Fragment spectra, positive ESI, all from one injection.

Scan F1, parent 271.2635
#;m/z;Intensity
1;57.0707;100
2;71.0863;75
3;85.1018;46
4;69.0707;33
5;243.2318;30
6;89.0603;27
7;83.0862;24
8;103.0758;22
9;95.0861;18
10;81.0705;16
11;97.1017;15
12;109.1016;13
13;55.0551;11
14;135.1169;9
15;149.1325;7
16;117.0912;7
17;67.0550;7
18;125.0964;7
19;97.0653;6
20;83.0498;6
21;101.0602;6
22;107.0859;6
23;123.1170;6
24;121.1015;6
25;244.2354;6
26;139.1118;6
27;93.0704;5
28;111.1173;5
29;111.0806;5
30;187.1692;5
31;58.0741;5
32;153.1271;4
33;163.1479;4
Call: Low-mass fragments fit 117.0912 C6H13O2+, 111.1173 C8H15+, 103.0758 C5H11O2+, 101.0602 C5H9O2+, 97.1017 C7H13+, 89.0603 C4H9O2+, 85.1018 C6H13+, 83.0862 C6H11+, 71.0863 C5H11+, 69.0707 C5H9+, 67.0550 C5H7+. Commonly read as 89.0603 (polyethylene glycol unit), though other structures fit. No confident formula. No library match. Eluted at 2722 s.

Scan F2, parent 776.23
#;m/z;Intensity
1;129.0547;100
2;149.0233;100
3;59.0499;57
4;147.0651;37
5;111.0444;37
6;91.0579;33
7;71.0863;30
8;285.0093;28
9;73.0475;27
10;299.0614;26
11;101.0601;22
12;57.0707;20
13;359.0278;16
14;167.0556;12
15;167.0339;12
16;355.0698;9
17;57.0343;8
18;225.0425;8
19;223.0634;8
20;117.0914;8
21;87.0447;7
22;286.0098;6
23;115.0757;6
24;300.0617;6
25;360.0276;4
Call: Reads as siloxane background ion. A better scan would help confirm this. Estimated probability 0.93. Eluted at 2722 s.

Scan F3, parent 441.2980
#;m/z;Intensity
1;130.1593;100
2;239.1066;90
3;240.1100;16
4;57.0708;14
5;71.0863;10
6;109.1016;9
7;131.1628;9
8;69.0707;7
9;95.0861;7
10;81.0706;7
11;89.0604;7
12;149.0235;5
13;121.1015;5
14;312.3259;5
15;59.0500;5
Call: Low-mass fragments fit 130.1593 C8H20N+, 109.1016 C8H13+, 95.0861 C7H11+, 89.0604 C4H9O2+, 81.0706 C6H9+, 71.0863 C5H11+, 69.0707 C5H9+. No confident formula. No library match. Eluted at 2722 s.

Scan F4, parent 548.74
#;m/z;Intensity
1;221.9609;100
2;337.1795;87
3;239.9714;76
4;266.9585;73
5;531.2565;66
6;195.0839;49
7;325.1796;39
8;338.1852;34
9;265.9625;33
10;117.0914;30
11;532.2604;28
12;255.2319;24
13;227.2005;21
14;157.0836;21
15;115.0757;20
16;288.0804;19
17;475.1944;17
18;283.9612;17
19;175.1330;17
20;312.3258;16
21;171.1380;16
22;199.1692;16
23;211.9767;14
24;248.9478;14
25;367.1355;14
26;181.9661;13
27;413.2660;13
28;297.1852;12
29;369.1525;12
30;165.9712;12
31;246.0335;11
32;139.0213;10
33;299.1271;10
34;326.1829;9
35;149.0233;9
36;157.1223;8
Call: Low-mass fragments fit 117.0914 C6H13O2+, 115.0757 C6H11O2+. No confident formula. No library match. Eluted at 2722 s.

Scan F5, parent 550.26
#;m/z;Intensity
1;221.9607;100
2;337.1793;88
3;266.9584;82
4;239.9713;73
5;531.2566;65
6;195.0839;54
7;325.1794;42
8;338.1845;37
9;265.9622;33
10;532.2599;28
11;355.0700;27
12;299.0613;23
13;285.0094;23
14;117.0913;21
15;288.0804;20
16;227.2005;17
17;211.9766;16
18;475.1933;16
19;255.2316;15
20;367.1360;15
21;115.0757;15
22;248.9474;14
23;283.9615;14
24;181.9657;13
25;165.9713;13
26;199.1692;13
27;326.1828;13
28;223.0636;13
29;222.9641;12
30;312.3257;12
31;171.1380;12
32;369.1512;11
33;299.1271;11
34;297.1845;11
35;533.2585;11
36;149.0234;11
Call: Low-mass fragments fit 117.0913 C6H13O2+, 115.0757 C6H11O2+. No confident formula. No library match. Eluted at 2725 s.

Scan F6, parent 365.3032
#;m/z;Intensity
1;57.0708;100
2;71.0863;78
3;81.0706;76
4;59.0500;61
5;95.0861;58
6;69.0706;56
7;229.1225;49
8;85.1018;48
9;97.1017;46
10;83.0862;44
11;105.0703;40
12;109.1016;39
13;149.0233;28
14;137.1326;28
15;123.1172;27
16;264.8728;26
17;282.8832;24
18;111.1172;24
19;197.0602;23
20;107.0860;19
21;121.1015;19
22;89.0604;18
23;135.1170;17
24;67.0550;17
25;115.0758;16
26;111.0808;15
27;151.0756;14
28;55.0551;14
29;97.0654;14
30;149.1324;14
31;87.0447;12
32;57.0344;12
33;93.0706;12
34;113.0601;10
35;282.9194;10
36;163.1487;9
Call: Low-mass fragments fit 163.1487 C12H19+, 137.1326 C10H17+, 135.1170 C10H15+, 123.1172 C9H15+, 121.1015 C9H13+, 115.0758 C6H11O2+, 113.0601 C6H9O2+, 111.1172 C8H15+, 111.0808 C7H11O+, 109.1016 C8H13+, 107.0860 C8H11+, 105.0703 C8H9+, 97.1017 C7H13+, 97.0654 C6H9O+, 95.0861 C7H11+, 93.0706 C7H9+, 89.0604 C4H9O2+, 87.0447 C4H7O2+, 85.1018 C6H13+, 83.0862 C6H11+, 81.0706 C6H9+, 71.0863 C5H11+, 69.0706 C5H9+, 67.0550 C5H7+, 59.0500 C3H7O+. Commonly read as 89.0604 (polyethylene glycol unit), though other structures fit. No confident formula. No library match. Eluted at 2725 s.

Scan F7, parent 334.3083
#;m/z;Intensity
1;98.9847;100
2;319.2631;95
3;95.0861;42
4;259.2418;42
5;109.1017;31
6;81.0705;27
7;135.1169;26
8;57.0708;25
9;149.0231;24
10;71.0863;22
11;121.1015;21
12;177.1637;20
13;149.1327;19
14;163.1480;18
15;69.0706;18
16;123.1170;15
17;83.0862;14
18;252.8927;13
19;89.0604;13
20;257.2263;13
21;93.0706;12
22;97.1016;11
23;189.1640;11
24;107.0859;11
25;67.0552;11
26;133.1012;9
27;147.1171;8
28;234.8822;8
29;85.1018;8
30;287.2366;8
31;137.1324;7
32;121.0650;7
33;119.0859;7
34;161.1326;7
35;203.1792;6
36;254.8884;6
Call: Low-mass fragments fit 123.1170 C9H15+, 121.1015 C9H13+, 121.0650 C8H9O+, 119.0859 C9H11+, 109.1017 C8H13+, 107.0859 C8H11+, 97.1016 C7H13+, 95.0861 C7H11+, 93.0706 C7H9+, 89.0604 C4H9O2+, 85.1018 C6H13+, 83.0862 C6H11+, 81.0705 C6H9+, 71.0863 C5H11+, 69.0706 C5H9+. No confident formula. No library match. Eluted at 2726 s.

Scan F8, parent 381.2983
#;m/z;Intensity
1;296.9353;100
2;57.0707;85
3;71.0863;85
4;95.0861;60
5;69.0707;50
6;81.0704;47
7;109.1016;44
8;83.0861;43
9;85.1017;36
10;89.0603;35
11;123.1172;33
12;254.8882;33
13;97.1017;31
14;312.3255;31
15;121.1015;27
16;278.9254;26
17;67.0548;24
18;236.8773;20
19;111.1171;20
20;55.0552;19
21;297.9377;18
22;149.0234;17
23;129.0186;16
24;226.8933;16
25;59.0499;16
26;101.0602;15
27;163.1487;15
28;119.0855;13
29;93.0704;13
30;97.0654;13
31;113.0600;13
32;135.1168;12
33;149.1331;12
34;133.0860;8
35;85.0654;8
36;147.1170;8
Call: Low-mass fragments fit 163.1487 C12H19+, 149.1331 C11H17+, 147.1170 C11H15+, 135.1168 C10H15+, 123.1172 C9H15+, 121.1015 C9H13+, 119.0855 C9H11+, 113.0600 C6H9O2+, 111.1171 C8H15+, 109.1016 C8H13+, 101.0602 C5H9O2+, 97.1017 C7H13+, 97.0654 C6H9O+, 95.0861 C7H11+, 93.0704 C7H9+, 89.0603 C4H9O2+, 85.1017 C6H13+, 85.0654 C5H9O+, 83.0861 C6H11+, 81.0704 C6H9+, 71.0863 C5H11+, 69.0707 C5H9+, 67.0548 C5H7+, 59.0499 C3H7O+. Commonly read as 89.0603 (polyethylene glycol unit), though other structures fit. No confident formula. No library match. Eluted at 2726 s.

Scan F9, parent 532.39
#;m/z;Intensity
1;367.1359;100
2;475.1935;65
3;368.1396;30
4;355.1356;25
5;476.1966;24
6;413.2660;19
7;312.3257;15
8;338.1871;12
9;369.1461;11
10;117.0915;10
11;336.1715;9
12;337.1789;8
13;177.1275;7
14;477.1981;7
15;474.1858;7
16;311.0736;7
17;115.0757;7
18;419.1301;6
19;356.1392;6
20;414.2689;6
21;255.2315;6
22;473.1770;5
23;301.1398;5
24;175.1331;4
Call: Low-mass fragments fit 117.0915 C6H13O2+, 115.0757 C6H11O2+. No confident formula. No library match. Eluted at 2726 s.

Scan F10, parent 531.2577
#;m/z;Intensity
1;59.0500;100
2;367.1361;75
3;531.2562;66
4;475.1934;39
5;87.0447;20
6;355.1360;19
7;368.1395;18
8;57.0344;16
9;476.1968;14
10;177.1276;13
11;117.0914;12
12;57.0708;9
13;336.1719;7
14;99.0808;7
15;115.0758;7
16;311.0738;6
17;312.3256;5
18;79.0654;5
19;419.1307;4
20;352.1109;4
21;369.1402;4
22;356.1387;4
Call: Low-mass fragments fit 117.0914 C6H13O2+, 115.0758 C6H11O2+, 99.0808 C6H11O+, 87.0447 C4H7O2+, 59.0500 C3H7O+. No confident formula. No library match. Eluted at 2729 s.

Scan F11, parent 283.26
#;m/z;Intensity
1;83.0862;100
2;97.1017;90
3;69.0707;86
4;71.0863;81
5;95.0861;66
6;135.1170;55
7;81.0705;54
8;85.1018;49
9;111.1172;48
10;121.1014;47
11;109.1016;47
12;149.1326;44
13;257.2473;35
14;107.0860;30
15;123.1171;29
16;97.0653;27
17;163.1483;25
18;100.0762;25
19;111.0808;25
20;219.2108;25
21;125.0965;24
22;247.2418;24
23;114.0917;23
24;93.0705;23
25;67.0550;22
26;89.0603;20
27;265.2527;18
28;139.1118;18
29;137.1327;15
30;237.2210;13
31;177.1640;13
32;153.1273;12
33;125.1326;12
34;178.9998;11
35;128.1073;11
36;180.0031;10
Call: Low-mass fragments fit 83.0862 C6H11+, 81.0705 C6H9+, 71.0863 C5H11+, 69.0707 C5H9+, 67.0550 C5H7+. No confident formula. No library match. Eluted at 2730 s.

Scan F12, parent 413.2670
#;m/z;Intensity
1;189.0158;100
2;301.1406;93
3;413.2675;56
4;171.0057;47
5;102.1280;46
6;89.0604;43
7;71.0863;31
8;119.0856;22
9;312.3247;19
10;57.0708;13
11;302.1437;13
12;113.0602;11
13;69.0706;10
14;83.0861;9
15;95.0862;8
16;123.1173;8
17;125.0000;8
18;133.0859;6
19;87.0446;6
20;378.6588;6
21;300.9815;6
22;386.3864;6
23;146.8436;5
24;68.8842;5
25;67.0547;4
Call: Low-mass fragments fit 123.1173 C9H15+, 119.0856 C9H11+, 113.0602 C6H9O2+, 102.1280 C6H16N+, 95.0862 C7H11+, 89.0604 C4H9O2+, 87.0446 C4H7O2+, 83.0861 C6H11+, 71.0863 C5H11+, 69.0706 C5H9+. Commonly read as 89.0604 (polyethylene glycol unit), though other structures fit. No confident formula. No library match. Eluted at 2730 s.

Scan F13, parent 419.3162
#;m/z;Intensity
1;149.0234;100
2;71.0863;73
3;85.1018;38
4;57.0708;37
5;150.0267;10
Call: Low-mass fragments fit 85.1018 C6H13+, 71.0863 C5H11+. No confident formula. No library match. Eluted at 2730 s.

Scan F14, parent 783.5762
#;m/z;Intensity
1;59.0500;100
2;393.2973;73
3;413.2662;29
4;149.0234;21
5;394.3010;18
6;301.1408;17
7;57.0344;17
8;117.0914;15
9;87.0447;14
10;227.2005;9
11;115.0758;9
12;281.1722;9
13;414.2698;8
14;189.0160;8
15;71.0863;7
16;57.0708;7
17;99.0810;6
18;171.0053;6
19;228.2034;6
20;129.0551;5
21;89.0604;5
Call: Low-mass fragments fit 129.0551 C6H9O3+, 117.0914 C6H13O2+, 115.0758 C6H11O2+, 99.0810 C6H11O+, 87.0447 C4H7O2+, 71.0863 C5H11+, 59.0500 C3H7O+. No confident formula. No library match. Eluted at 2731 s.

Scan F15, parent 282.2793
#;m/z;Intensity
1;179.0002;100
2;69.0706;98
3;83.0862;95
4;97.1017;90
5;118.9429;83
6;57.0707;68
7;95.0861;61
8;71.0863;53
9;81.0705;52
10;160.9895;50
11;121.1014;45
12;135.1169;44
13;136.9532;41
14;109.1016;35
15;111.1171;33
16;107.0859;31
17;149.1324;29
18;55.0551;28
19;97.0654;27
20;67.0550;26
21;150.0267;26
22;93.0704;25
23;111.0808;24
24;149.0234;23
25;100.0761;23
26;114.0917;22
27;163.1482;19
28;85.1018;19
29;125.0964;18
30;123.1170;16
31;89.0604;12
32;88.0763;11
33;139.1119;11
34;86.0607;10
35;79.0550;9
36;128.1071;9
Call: Low-mass fragments fit 139.1119 C9H15O+, 128.1071 C7H14NO+, 125.0964 C8H13O+, 123.1170 C9H15+, 114.0917 C6H12NO+, 111.1171 C8H15+, 111.0808 C7H11O+, 109.1016 C8H13+, 100.0761 C5H10NO+, 97.1017 C7H13+, 97.0654 C6H9O+, 95.0861 C7H11+, 88.0763 C4H10NO+, 86.0607 C4H8NO+, 85.1018 C6H13+, 83.0862 C6H11+, 81.0705 C6H9+, 79.0550 C6H7+, 71.0863 C5H11+, 69.0706 C5H9+, 67.0550 C5H7+. No confident formula. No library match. Eluted at 2731 s.

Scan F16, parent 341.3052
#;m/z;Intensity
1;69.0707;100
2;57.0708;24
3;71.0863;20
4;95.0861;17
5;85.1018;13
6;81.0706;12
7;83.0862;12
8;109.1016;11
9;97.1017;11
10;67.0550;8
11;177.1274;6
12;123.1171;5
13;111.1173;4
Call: Low-mass fragments fit 123.1171 C9H15+, 109.1016 C8H13+, 97.1017 C7H13+, 95.0861 C7H11+, 85.1018 C6H13+, 83.0862 C6H11+, 81.0706 C6H9+, 71.0863 C5H11+, 69.0707 C5H9+, 67.0550 C5H7+. No confident formula. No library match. Eluted at 2731 s.

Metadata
Organism or sample type: Entotheonella (enriched from Theonella swinhoei)
Acquired on: Q Exactive
Dataset: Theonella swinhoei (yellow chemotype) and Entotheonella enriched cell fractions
